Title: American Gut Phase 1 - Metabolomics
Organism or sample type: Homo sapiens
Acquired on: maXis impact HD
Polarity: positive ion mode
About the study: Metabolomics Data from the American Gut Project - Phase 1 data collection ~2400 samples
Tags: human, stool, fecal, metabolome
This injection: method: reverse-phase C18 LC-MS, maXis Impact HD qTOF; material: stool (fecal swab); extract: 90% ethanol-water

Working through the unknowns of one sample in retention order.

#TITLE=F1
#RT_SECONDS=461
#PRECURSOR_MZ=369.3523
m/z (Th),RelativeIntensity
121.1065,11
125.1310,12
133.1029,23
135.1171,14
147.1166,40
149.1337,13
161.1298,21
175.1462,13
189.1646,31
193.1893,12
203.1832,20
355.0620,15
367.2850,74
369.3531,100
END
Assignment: Ion formula probably C27H45+.

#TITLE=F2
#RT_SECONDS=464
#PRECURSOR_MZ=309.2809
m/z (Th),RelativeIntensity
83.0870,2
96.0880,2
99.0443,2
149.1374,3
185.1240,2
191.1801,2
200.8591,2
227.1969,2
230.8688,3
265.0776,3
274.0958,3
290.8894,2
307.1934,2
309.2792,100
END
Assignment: Ion formula probably C20H37O2+. This scan alone may not settle the call.

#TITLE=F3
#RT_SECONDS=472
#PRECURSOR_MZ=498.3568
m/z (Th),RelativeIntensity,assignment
83.0865,4,
87.0442,4,C4H7O2+
89.0595,15,
133.0854,17,
177.1125,8,
221.1450,6,
227.2011,4,
311.2956,100,C20H39O2+
312.2980,25,
313.3021,5,
498.3495,7,
END
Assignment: Ion formula probably C24H53NO7P+. This scan alone may not settle the call.
Chance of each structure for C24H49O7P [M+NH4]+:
CCCCCCCCC=CCCCCCCCCOCCOCCOCCOP(=O)(O)O 0.24
something else 0.76

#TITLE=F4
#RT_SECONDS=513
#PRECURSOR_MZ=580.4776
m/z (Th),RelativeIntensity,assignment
103.0759,5,C5H11O2+
214.1516,9,
227.2027,5,C14H27O2+
265.2154,7,
279.2354,6,
311.2951,100,C20H39O2+
312.2988,41,
391.3571,10,
463.3725,8,
559.4734,17,
560.4895,5,
561.4715,6,
577.4726,5,
580.4771,54,
END
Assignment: Ion formula probably C31H66NO8+.
